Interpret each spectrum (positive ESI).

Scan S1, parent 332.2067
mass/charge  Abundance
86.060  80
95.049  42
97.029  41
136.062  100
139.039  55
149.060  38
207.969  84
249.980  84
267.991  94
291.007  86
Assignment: Best ion formula, uncertain: C16H30NO6+. This scan alone may not settle the call. tR 1.0 min.
Peak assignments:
  m/z 95.049 C6H7O+
  m/z 97.029 C5H5O2+
  m/z 139.039 C7H7O3+ (C9H23NO3 lost)
  m/z 149.060 C9H9O2+ (C7H21NO4 lost)

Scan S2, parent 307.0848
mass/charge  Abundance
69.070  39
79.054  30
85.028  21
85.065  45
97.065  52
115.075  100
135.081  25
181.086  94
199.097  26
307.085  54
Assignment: Formula candidates: C12H19O7S+ (96% of fragment height). The first would be C12H18O7S as [M+H]+. Under C12H19O7S+: assigned ions: 199.097 C10H15O4+, 181.086 C10H13O3+, 135.081 C9H11O+, 115.075 C6H11O2+, 97.065 C6H9O+, 85.065 C5H9O+, 85.028 C4H5O2+, 79.054 C6H7+, 69.070 C5H9+. tR 1.0 min.

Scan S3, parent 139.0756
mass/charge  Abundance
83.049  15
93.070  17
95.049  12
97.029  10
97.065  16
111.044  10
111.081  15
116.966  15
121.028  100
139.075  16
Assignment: Composition C8H11O2+; not identified further. tR 1.0 min.

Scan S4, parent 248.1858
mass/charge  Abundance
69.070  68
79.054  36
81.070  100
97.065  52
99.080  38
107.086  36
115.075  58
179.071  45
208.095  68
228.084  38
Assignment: Best ion formula, uncertain: C12H26NO4+. This scan alone may not settle the call. tR 1.0 min.
Peak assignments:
  m/z 69.070 C5H9+ (C7H17NO4 lost)
  m/z 79.054 C6H7+ (C6H19NO4 lost)
  m/z 81.070 C6H9+ (C6H17NO4 lost)
  m/z 97.065 C6H9O+ (C6H17NO3 lost)
  m/z 99.080 C6H11O+ (C6H15NO3 lost)
  m/z 107.086 C8H11+ (C4H15NO4 lost)
  m/z 115.075 C6H11O2+ (C6H15NO2 lost)

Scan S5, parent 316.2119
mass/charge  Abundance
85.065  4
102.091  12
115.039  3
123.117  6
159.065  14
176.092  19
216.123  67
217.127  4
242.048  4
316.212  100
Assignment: [M+H]+ of C16H29NO5; best candidate, uncertain: COC(=O)CCC(=O)OCCN1C(C)(C)CC(O)CC1(C)C. tR 1.0 min.
Chance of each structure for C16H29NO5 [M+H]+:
  COC(=O)CCC(=O)OCCN1C(C)(C)CC(O)CC1(C)C (0.64)
  C=C(CC(=O)OC)OOCCN1C(C)(C)CC(O)CC1(C)C (0.06)
  COC(=O)CCC(=O)OCCN1C(C)(C)CCC(O)C1(C)C (0.03)
  not listed (0.27)
Peak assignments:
  m/z 85.065 C5H9O+
  m/z 102.091 C5H12NO+
  m/z 115.039 C5H7O3+
  m/z 123.117 C9H15+ (C7H15NO5 lost)
  m/z 159.065 C7H11O4+ (C9H19NO lost)
  m/z 176.092 C7H14NO4+ (C9H16O lost)
  m/z 216.123 C10H18NO4+ (C6H12O lost)
  m/z 316.212 precursor

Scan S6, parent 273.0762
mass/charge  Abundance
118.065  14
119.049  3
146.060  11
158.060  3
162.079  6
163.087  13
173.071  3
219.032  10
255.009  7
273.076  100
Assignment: Reads as calcium adduct ion (CaC9H17N2O5+). tR 1.0 min.

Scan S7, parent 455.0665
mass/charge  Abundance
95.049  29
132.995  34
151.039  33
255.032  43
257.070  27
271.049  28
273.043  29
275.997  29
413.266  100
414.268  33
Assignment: By mass alone: 95.049 C6H7O+. tR 1.0 min.

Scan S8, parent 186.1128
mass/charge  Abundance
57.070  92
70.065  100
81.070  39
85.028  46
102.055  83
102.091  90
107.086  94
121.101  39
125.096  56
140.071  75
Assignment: C9H16NO3+; most likely C9H15NO3 as [M+H]+. No structure assigned. tR 1.1 min.
Peak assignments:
  m/z 57.070 C4H9+ (C5H7NO3 lost)
  m/z 70.065 C4H8N+ (C5H8O3 lost)
  m/z 81.070 C6H9+ (C3H7NO3 lost)
  m/z 85.028 C4H5O2+ (C5H11NO lost)
  m/z 102.055 C4H8NO2+ (C5H8O lost)
  m/z 102.091 C5H12NO+ (C4H4O2 lost)
  m/z 107.086 C8H11+ (CH5NO3 lost)
  m/z 125.096 C8H13O+ (CH3NO2 lost)
  m/z 140.071 C7H10NO2+ (C2H6O lost)

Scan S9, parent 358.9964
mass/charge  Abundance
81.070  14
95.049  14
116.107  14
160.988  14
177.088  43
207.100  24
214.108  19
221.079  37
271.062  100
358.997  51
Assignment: C12H14Cl2KN2O4+; most likely C12H14Cl2N2O4 as [M+K]+. No structure assigned. Another ion of the same compound would help confirm this. tR 1.1 min.
Peak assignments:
  m/z 81.070 C6H9+
  m/z 95.049 C6H7O+
  m/z 116.107 C6H14NO+
  m/z 271.062 C12H14ClNO4+•
  m/z 358.997 precursor

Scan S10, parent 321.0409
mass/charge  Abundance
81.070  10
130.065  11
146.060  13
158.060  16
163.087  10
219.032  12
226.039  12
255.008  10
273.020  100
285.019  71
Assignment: C12H15Cl2N2O4+; most likely C12H14Cl2N2O4 as [M+H]+. No structure assigned. tR 1.1 min.
Chance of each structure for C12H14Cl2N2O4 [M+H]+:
  NC(=O)c1ccc(C(O)C(CO)NC(=O)C(Cl)Cl)cc1 (0.41)
  not listed (0.59)
Peak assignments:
  m/z 81.070 C6H9+
  m/z 130.065 C9H8N+ (C3H7Cl2NO4 lost)
  m/z 146.060 C9H8NO+ (C3H7Cl2NO3 lost)
  m/z 158.060 C10H8NO+ (C2H7Cl2NO3 lost)
  m/z 163.087 C9H11N2O+ (C3H4Cl2O3 lost)
  m/z 219.032 C11H8ClN2O+ (CH7ClO3 lost)
  m/z 226.039 C11H11ClO3+•
  m/z 255.008 C11H9Cl2N2O+ (CH6O3 lost)
  m/z 273.020 C11H11Cl2N2O2+ (CH4O2 lost)
  m/z 285.019 C12H11Cl2N2O2+ (2 H2O lost)

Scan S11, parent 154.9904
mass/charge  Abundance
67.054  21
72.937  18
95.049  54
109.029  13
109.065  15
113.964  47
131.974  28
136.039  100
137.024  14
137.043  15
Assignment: Reads as iron adduct ion (FeC4H7N2O+). tR 1.1 min.

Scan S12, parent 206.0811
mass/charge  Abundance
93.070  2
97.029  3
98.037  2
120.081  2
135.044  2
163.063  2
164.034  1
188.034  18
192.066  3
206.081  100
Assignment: Composition C11H12NO3+; not identified further. tR 1.1 min.

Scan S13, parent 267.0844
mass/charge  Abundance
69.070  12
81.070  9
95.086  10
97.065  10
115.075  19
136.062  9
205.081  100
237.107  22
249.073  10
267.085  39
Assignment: C11H16NaO6+; most likely C11H16O6 as [M+Na]+. No structure assigned. Some main peaks are unassigned, so the spectrum may be mixed. tR 1.1 min.

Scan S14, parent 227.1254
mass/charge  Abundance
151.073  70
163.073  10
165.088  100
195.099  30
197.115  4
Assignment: Formula candidates: C10H20NaO4+ (75% of fragment height). Mass differences fit CH4O to 195.099. tR 1.1 min.

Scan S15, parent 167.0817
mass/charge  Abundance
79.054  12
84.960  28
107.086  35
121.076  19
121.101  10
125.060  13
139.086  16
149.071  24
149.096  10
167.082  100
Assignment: C8H11N2O2+; most likely C8H10N2O2 as [M+H]+. No structure assigned. tR 1.1 min.

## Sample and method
Sample origin: Alternaria
Acquired on: Q Exactive
Method: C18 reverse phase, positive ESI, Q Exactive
Time: 3 weeks
Material: fungal culture extract
Extract: ethyl acetate
Data set: Chemical and Genetic Fungal Diversity
